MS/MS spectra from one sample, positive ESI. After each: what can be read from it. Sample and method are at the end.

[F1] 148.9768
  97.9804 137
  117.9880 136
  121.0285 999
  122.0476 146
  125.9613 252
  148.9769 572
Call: Likely iron adduct ion: FeC2H7NO3+. A better scan would help confirm this. tR 2.4 min.

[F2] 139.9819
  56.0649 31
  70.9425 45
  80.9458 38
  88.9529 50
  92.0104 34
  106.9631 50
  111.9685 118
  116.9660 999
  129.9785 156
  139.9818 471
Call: Reads as inorganic or metal-containing ion. tR 2.4 min.

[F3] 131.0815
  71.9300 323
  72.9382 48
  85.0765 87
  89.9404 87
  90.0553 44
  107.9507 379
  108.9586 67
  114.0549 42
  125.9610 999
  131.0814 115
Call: Ion C5H11N2O2+, likely [M+H]+ of C5H10N2O2; structure open. Much of the strong signal is not assigned to this ion. tR 6.2 min.

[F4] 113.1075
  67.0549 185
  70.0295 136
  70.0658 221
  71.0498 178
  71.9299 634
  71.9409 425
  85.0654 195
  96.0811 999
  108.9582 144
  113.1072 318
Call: Ion C6H13N2+, likely [M+H]+ of C6H12N2; structure open. tR 6.0 min.

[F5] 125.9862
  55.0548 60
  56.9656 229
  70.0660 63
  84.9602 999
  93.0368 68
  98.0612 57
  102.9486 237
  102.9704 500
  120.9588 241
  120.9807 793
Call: Reads as inorganic or metal-containing ion. tR 4.9 min.

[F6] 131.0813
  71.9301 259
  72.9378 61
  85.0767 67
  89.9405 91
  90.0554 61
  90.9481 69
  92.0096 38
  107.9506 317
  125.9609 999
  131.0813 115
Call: Ion C5H11N2O2+, likely [M+H]+ of C5H10N2O2; structure open. Much of the strong signal is not assigned to this ion. tR 5.7 min.

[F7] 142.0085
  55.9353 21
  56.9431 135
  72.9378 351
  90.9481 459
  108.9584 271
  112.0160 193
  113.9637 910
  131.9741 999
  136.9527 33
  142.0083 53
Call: Reads as inorganic or metal-containing ion. tR 3.7 min.

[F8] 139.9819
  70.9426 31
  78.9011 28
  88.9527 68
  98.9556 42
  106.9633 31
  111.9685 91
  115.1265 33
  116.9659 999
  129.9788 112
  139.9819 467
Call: Reads as inorganic or metal-containing ion. tR 4.5 min.

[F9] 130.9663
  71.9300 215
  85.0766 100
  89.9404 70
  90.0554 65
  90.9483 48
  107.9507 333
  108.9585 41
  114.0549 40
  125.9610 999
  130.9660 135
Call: Reads as inorganic or metal-containing ion. tR 2.6 min.

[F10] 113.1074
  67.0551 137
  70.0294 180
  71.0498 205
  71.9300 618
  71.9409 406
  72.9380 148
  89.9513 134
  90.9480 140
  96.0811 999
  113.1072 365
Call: Ion C6H13N2+, likely [M+H]+ of C6H12N2; structure open. tR 5.5 min.

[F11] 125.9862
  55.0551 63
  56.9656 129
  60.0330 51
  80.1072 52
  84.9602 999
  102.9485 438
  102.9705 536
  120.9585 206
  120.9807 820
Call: Reads as inorganic or metal-containing ion. tR 4.5 min.

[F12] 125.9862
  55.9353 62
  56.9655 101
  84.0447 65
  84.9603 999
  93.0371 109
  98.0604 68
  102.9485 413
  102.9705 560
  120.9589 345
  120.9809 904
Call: Reads as inorganic or metal-containing ion. tR 2.8 min.

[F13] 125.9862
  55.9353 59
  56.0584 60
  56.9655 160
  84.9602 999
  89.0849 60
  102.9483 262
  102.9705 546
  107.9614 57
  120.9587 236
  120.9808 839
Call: Reads as inorganic or metal-containing ion. tR 5.4 min.

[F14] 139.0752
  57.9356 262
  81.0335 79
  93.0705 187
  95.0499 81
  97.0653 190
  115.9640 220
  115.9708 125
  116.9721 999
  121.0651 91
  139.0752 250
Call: Ion formula C8H11O2+; adduct and structure open. This ion alone may not settle the call. Much of the strong signal is not assigned to this ion. tR 2.3 min.

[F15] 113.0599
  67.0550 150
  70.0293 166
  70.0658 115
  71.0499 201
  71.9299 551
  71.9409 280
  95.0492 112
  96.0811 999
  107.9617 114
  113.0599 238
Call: Neutral losses: H2O to 95.0492, C2H2O to 71.0499, CH2O2 to 67.0550. No formula scored well. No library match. tR 5.3 min.

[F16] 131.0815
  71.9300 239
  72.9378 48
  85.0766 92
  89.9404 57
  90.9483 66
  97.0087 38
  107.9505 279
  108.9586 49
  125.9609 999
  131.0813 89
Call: Tentative composition C5H11N2O2+. A better scan would help confirm this. Much of the strong signal is not assigned to this ion. tR 7.0 min.

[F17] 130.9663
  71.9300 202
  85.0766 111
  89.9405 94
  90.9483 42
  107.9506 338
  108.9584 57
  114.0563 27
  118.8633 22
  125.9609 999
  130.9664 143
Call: Reads as inorganic or metal-containing ion. tR 4.3 min.

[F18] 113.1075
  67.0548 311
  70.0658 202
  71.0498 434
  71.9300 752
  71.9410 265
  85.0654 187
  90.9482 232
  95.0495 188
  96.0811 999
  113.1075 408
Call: Ion C6H13N2+, likely [M+H]+ of C6H12N2; structure open. tR 2.4 min.

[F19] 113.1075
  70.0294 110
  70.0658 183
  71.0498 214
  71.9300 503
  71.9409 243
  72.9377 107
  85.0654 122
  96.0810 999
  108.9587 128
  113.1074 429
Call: Ion C6H13N2+, likely [M+H]+ of C6H12N2; structure open. tR 8.5 min.

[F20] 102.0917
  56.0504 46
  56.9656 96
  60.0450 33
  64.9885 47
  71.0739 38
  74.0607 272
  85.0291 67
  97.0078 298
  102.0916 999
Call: Ion formula C5H12NO+; adduct and structure open. tR 9.6 min.

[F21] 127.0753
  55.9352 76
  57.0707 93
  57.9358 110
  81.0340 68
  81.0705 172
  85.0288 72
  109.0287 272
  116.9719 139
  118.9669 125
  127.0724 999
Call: Neutral losses: C3H6 to 85.0288, CH2O2 to 81.0705, C2H6O to 81.0340. No formula scored well. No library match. tR 5.3 min.

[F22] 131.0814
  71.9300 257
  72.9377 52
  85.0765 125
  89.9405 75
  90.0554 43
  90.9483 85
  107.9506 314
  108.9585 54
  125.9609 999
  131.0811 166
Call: Ion C5H11N2O2+, likely [M+H]+ of C5H10N2O2; structure open. Much of the strong signal is not assigned to this ion. tR 5.2 min.

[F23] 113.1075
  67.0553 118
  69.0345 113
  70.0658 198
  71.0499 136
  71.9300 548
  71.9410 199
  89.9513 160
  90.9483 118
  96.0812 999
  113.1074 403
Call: Ion C6H13N2+, likely [M+H]+ of C6H12N2; structure open. tR 9.3 min.

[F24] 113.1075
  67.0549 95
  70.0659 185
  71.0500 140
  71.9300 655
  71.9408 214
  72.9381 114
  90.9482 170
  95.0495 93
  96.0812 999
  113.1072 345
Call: Ion C6H13N2+, likely [M+H]+ of C6H12N2; structure open. tR 7.7 min.

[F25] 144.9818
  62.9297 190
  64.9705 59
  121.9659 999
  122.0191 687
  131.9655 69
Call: Reads as inorganic or metal-containing ion. tR 9.4 min.

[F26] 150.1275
  67.9356 90
  91.0546 999 C7H7+ (loss of C3H9N)
  105.9633 36
  116.9662 105
  119.0855 519 C9H11+ (loss of CH5N)
  126.9721 68
  139.9818 42
  140.9510 69
  144.9822 132
  150.1276 267 C10H16N+ (precursor)
Call: Tentative composition C10H16N+. The call may need more than this one scan. tR 7.6 min.

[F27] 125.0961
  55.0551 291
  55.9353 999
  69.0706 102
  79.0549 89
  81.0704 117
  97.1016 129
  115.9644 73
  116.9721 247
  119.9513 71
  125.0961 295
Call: Ion formula C8H13O+; adduct and structure open. Much of the strong signal is not assigned to this ion. tR 2.0 min.

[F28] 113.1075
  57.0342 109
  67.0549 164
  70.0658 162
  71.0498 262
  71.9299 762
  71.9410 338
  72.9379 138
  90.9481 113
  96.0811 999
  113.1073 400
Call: Ion C6H13N2+, likely [M+H]+ of C6H12N2; structure open. tR 5.1 min.

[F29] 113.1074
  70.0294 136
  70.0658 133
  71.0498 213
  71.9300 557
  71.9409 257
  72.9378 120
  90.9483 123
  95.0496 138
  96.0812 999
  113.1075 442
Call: Ion C6H13N2+, likely [M+H]+ of C6H12N2; structure open. tR 7.1 min.

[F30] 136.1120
  53.7620 42
  60.1572 39
  70.1195 42
  75.7003 68
  80.8127 49
  86.8106 53
  91.0547 999 C7H7+ (loss of C2H7N)
  119.0857 351 C9H11+ (loss of NH3)
  126.6457 50
  136.1122 298 C9H14N+ (precursor)
Call: Ion formula C9H14N+; adduct and structure open. Class: Benzene and substituted derivatives. tR 6.7 min.

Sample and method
Instrument: Q Exactive
This injection: run type: pooled QC; method: iterative inclusion list acquisition
Project: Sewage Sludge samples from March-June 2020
